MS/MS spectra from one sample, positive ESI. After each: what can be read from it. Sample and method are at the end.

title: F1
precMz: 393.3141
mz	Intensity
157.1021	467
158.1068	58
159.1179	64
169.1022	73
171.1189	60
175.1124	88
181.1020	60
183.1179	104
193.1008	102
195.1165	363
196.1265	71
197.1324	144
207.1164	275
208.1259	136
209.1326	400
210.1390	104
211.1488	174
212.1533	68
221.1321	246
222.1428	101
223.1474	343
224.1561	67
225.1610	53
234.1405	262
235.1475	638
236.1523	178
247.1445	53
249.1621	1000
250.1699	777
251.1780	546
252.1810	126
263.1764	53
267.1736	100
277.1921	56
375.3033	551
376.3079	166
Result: Fragments with one fitting formula: 171.1189 C13H15+, 169.1022 C13H13+, 159.1179 C12H15+, 157.1021 C12H13+. No formula scored well. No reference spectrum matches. RT = 7.9 min

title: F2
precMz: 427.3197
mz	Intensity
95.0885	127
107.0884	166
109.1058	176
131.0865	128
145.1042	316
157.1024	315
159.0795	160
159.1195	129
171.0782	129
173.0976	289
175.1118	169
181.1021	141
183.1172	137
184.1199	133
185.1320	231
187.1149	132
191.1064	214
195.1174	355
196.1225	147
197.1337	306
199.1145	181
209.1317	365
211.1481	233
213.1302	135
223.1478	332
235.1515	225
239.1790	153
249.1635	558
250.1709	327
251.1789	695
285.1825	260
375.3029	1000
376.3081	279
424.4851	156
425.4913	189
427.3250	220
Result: Ion formula C28H43O3+; adduct and structure open. This scan alone may not settle the call. RT = 8.0 min

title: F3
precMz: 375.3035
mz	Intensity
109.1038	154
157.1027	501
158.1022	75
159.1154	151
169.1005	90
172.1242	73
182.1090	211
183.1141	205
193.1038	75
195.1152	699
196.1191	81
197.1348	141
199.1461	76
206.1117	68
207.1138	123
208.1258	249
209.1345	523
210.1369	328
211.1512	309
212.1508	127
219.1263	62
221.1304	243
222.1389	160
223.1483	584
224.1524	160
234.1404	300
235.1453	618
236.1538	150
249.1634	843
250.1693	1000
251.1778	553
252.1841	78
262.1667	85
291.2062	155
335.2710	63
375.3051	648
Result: Best ion formula, uncertain: C28H39+. This ion alone may not settle the call. RT = 8.0 min

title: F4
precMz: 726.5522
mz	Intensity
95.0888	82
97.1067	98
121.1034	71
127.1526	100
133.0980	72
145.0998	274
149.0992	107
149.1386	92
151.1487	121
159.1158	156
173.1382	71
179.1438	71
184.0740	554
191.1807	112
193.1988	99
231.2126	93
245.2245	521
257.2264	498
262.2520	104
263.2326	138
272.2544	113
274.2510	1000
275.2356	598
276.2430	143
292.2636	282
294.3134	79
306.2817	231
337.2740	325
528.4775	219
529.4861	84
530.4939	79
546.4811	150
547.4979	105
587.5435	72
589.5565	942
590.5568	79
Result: Fragments with one fitting formula: 151.1487 C11H19+. No formula scored well. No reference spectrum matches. RT = 8.0 min

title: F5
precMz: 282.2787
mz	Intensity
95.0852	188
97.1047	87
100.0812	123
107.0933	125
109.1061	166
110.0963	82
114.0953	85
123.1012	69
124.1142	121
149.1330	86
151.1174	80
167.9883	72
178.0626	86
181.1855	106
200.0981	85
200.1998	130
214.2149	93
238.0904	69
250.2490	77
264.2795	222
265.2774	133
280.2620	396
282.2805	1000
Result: Likely formula C18H35NO ([M+H]+, ion C18H36NO+). RT = 8.1 min

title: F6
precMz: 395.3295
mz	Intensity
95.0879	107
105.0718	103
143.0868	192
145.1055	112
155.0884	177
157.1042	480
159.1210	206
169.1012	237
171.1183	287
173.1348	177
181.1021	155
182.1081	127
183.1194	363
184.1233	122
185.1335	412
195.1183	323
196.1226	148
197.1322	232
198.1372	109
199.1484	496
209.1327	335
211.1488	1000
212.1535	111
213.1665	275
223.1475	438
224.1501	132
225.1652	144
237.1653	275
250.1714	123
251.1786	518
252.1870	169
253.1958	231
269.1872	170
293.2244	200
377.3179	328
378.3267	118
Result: Ion formula C28H43O+; adduct and structure open. RT = 8.1 min

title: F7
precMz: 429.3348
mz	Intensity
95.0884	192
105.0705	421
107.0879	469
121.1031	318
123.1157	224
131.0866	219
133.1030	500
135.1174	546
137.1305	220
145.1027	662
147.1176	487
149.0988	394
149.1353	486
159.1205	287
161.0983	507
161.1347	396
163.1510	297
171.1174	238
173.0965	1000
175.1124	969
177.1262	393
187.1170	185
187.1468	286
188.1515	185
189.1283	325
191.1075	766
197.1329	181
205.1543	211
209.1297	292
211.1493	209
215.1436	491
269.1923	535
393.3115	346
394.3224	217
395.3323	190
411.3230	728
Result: Likely formula C28H44O3 ([M+H]+, ion C28H45O3+). RT = 8.1 min

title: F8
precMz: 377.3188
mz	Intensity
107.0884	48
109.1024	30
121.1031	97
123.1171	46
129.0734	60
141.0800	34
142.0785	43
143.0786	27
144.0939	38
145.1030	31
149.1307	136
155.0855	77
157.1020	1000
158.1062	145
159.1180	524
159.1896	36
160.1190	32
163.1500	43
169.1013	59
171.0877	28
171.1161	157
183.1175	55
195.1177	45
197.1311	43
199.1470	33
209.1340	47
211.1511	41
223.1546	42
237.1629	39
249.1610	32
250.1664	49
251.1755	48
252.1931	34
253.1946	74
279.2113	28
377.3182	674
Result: Ranked ion formulas (unconfirmed): C28H41+, score 0.58. Assuming C28H41+: peaks explained: 209.1340 C16H17+, 195.1177 C15H15+, 183.1175 C14H15+, 169.1013 C13H13+, 163.1500 C12H19+, 159.1180 C12H15+, 157.1020 C12H13+, 155.0855 C12H11+, 123.1171 C9H15+. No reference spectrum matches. RT = 8.1 min

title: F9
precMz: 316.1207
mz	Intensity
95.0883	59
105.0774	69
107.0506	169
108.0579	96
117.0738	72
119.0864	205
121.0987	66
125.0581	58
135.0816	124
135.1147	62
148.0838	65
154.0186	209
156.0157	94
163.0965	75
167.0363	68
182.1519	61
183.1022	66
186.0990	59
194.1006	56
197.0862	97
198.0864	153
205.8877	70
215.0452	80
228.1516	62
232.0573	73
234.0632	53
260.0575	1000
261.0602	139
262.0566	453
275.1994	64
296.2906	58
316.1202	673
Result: Fragments with one fitting formula: 135.0816 C9H11O+, 119.0864 C9H11+, 107.0506 C7H7O+. No formula scored well. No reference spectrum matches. RT = 8.2 min

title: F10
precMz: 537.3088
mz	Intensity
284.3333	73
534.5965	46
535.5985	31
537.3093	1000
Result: Best ion formula, uncertain: C31H47NaO4P+. This ion alone may not settle the call. RT = 8.2 min

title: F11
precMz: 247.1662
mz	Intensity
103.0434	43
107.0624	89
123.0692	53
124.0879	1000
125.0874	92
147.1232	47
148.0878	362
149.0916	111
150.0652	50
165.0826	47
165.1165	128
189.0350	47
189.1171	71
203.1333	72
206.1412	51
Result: Best ion formula, uncertain: C12H19N6+. The call may need more than this one scan. Confidence 0.75. RT = 8.3 min.
Peak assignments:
m/z 124.0879 C6H10N3+
m/z 148.0878 C8H10N3+ (C4H9N3 lost)
m/z 206.1412 C10H16N5+ (C2H3N lost)

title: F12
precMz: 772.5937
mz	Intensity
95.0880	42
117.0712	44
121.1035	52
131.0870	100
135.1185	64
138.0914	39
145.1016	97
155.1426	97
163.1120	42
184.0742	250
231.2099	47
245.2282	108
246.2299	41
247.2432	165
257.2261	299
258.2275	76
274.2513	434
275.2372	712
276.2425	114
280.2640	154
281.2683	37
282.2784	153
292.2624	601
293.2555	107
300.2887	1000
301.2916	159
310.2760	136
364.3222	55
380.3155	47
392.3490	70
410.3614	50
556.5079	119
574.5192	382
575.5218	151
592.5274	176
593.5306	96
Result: Ion formula C43H82NO10+; adduct and structure open. Class: Sphingolipids. Confidence 0.93. RT = 8.4 min.
Peak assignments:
m/z 117.0712 C9H9+
m/z 131.0870 C10H11+
m/z 135.1185 C10H15+
m/z 145.1016 C11H13+
m/z 163.1120 C11H15O+
m/z 184.0742 C9H12O4+•
m/z 245.2282 C18H29+
m/z 247.2432 C18H31+
m/z 257.2261 C19H29+
m/z 275.2372 C19H31O+
m/z 280.2640 C18H34NO+
m/z 310.2760 C19H36NO2+
m/z 364.3222 C23H42NO2+
m/z 380.3155 C23H42NO3+
m/z 592.5274 C41H68O2+•
m/z 593.5306 C41H69O2+

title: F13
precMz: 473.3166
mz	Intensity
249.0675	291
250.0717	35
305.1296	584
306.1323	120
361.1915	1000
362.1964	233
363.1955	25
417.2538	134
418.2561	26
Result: Ranked ion formulas (unconfirmed): C31H41N2O2+, score 0.12. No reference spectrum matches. RT = 8.4 min

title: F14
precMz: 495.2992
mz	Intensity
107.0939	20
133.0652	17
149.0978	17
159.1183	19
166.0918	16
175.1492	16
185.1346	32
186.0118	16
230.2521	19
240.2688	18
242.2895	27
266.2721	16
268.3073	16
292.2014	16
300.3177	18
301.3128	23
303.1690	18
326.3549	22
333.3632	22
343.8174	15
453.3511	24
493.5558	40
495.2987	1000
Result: Ion formula C29H45NaO3P+; adduct and structure open. This ion alone may not settle the call. RT = 8.5 min

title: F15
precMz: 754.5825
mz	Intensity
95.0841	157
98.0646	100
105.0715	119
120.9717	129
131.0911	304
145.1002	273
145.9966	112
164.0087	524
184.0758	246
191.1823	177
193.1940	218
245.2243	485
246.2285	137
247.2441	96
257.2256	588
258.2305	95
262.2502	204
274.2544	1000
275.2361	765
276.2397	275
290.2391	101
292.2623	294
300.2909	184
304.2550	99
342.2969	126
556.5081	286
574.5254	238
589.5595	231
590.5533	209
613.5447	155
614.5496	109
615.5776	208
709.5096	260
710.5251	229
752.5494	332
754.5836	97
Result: Ion formula C43H80NO9+; adduct and structure open. This scan alone may not settle the call. RT = 8.5 min

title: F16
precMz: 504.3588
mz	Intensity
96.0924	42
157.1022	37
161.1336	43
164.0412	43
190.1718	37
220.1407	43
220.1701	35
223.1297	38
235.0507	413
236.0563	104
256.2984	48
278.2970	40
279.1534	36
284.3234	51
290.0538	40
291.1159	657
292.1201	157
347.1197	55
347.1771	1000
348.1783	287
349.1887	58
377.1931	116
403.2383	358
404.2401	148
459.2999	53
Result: [M+NH4]+ of C30H47O3P; best candidate, uncertain: bis(2,4-ditert-butylphenyl) ethyl phosphite, CCOP(Oc1ccc(C(C)(C)C)cc1C(C)(C)C)Oc1ccc(C(C)(C)C)cc1C(C)(C)C. This scan alone may not settle the call. Confidence 0.58. RT = 8.5 min.
Possible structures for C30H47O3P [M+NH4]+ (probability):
bis(2,4-ditert-butylphenyl) ethyl phosphite, CCOP(Oc1ccc(C(C)(C)C)cc1C(C)(C)C)Oc1ccc(C(C)(C)C)cc1C(C)(C)C (0.58)
not listed (0.42)
Peak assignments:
m/z 161.1336 C12H17+
m/z 291.1159 C16H20O3P+
m/z 347.1771 C20H28O3P+

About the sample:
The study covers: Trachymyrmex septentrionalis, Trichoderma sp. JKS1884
MS platform: maXis
This injection: treatment: Trichoderma sp. JKS1884; extract: dichloromethane:methanol 2:1; material: fungus garden; time: day 2
Dataset: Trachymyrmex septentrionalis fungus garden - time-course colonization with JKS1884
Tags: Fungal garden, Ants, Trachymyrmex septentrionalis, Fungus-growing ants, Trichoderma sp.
